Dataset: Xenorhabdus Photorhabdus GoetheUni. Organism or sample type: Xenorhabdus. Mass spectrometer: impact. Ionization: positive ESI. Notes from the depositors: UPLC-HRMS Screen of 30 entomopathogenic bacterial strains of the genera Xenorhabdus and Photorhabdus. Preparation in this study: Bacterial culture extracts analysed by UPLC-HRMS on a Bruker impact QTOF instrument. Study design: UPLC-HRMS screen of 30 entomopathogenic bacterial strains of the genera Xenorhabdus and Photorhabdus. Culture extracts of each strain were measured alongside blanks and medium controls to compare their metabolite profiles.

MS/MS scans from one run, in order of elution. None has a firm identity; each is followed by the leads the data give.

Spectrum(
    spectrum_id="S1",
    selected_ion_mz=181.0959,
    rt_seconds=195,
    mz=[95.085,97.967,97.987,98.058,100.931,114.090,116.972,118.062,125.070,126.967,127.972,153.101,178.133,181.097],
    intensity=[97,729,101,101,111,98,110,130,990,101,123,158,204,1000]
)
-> Tentative composition C9H13N2O2+. This scan alone may not settle the call.

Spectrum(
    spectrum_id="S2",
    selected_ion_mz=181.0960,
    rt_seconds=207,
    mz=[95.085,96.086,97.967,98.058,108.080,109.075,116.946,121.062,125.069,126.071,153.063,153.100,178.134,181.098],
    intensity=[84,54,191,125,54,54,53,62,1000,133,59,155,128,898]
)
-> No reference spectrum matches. Tentative formulas, best first: C9H13N2O2+ 0.33. Precursor loses CO to 153.100. Low-mass fragments fit 108.080 C7H10N+, 95.085 C7H11+.

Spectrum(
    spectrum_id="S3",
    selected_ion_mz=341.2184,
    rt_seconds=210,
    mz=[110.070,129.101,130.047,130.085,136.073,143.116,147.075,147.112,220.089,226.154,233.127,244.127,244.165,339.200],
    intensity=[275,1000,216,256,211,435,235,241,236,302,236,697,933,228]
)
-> Tentative composition C16H29N4O4+. Confidence 0.59.
Ranked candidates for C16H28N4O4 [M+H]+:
- Pro-Lys-Pro, NCCCCC(NC(=O)C1CCCN1)C(=O)N1CCCC1C(=O)O 0.07
- prolylprolyllysine, NCCCCC(NC(=O)C1CCCN1C(=O)C1CCCN1)C(=O)O 0.03
- none of these 0.90

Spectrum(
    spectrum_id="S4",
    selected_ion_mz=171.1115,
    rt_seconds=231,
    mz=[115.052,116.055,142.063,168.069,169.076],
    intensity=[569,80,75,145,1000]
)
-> Tentative composition C8H15N2O2+. Much of the strong signal is not assigned to this ion.

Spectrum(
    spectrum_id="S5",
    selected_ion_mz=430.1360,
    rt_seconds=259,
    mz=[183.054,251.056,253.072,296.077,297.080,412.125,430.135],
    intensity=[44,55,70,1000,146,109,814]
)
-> Fragments: 412.125 C19H18N5O6+, 296.077 C14H10N5O3+. Likely formula C19H19N5O7 ([M+H]+, ion C19H20N5O7+). Confidence 0.87.
Ranked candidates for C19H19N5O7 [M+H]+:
- O=c1[nH]c(=O)c2nc(-c3c[nH]c4ccccc34)c(=O)n(CC(O)C(O)C(O)CO)c2[nH]1 0.50
- none of these 0.50

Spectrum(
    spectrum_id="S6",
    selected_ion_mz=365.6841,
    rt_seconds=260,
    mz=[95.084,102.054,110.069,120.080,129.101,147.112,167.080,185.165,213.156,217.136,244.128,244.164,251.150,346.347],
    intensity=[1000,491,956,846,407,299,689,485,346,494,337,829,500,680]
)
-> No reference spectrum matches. No confident formula. Low-mass fragments fit 102.054 C4H8NO2+.

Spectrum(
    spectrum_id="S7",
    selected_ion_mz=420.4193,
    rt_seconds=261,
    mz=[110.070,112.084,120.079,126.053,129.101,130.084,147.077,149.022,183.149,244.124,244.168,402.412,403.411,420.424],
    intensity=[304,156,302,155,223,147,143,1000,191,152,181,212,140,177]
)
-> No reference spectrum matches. No confident formula.

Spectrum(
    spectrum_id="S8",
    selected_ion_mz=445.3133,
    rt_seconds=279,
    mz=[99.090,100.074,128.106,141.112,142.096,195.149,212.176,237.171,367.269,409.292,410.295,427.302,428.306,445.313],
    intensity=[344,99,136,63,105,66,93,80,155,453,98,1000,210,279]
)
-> Tentative composition C20H41N6O5+. This ion alone may not settle the call. Confidence 0.80.

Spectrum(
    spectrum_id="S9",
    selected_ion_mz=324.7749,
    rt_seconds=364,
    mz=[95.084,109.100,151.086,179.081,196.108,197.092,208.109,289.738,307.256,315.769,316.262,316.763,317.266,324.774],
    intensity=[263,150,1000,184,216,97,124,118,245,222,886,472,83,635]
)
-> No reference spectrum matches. No confident formula. Precursor loses H2O + NH3 to 289.738.

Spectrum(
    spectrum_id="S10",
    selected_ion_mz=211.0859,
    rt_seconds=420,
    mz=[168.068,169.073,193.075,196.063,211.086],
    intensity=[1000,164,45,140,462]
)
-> Likely Pyocyanin, C[n+]1c2ccccc2nc2c([O-])cccc21 (C13H10N2O, [M+H]+). Confidence 0.86.
Ranked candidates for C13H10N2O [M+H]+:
- Pyocyanin, C[n+]1c2ccccc2nc2c([O-])cccc21 0.86
- none of these 0.14

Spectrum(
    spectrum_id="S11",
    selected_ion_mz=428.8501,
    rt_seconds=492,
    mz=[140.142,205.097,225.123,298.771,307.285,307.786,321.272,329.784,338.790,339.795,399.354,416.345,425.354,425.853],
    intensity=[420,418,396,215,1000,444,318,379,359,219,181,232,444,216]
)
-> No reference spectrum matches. No confident formula. Low-mass fragments fit 140.142 C9H18N+.

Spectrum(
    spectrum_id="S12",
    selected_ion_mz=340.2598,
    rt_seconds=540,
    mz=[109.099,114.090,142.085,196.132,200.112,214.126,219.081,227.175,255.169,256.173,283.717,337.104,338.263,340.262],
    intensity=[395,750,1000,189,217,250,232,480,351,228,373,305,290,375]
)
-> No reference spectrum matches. No confident formula.

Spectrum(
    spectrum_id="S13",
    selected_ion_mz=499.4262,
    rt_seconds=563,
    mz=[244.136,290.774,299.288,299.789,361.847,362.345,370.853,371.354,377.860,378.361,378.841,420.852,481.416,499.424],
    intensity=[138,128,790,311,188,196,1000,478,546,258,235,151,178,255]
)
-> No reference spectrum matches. No confident formula. Precursor loses H2O to 481.416.

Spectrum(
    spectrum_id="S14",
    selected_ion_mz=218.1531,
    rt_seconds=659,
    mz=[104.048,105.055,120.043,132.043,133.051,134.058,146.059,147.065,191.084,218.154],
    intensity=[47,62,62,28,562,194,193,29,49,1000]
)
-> Assigned ions: 146.059 C9H8NO+, 134.058 C8H8NO+, 120.043 C7H6NO+. Tentatively 2-heptyl-1,3-benzoxazole, CCCCCCCc1nc2ccccc2o1 (C14H19NO, [M+H]+). Confidence 0.54.
Ranked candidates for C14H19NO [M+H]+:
- 2-heptyl-1,3-benzoxazole, CCCCCCCc1nc2ccccc2o1 0.54
- none of these 0.46

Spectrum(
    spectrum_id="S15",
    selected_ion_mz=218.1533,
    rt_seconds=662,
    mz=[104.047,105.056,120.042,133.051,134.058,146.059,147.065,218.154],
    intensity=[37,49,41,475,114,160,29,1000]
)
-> Assigned ions: 146.059 C9H8NO+, 134.058 C8H8NO+. Tentatively 2-heptyl-1,3-benzoxazole, CCCCCCCc1nc2ccccc2o1 (C14H19NO, [M+H]+). Confidence 0.54.
Ranked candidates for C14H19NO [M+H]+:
- 2-heptyl-1,3-benzoxazole, CCCCCCCc1nc2ccccc2o1 0.54
- none of these 0.46

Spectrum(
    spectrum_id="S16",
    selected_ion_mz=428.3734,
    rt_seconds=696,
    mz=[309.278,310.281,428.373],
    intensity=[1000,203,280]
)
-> [M]+ of C25H50NO4; a weak lead is CCCCCCCCC=CCCCCCCCC(=O)OCC[N+](C)(CCO)CCO or something close to it. Confidence 0.59.
Ranked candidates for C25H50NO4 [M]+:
- CCCCCCCCC=CCCCCCCCC(=O)OCC[N+](C)(CCO)CCO 0.59
- none of these 0.41

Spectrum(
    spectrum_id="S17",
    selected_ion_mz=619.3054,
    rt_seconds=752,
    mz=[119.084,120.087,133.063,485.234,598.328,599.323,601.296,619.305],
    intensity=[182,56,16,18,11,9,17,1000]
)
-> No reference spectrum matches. No confident formula.

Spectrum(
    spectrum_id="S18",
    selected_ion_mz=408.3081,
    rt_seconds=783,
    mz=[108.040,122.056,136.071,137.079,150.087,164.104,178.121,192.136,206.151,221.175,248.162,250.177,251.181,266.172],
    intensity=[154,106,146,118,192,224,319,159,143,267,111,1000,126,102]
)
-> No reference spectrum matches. Tentative formulas, best first: C24H42NO4+ 0.86. Top candidate: [M+H]+ of C24H41NO4. If C24H42NO4+: assigned ions: 250.177 C15H24NO2+, 178.121 C11H16NO+.

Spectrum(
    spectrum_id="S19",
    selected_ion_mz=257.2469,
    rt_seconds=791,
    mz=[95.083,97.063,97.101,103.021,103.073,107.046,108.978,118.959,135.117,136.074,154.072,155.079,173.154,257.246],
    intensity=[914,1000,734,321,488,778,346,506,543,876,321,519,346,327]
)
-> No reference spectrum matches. No confident formula. Low-mass fragments fit 173.154 C10H21O2+, 97.101 C7H13+.

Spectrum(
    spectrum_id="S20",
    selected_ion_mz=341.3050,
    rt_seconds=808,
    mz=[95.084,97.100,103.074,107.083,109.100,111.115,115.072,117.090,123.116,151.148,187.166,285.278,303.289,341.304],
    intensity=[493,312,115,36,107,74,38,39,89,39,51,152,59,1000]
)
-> Main product ions: 285.278 C18H37O2+, 97.100 C7H13+, 95.084 C7H11+. Probably MG 18:0, C21H42O4, as [M+H-H2O]+. Confidence 0.80.
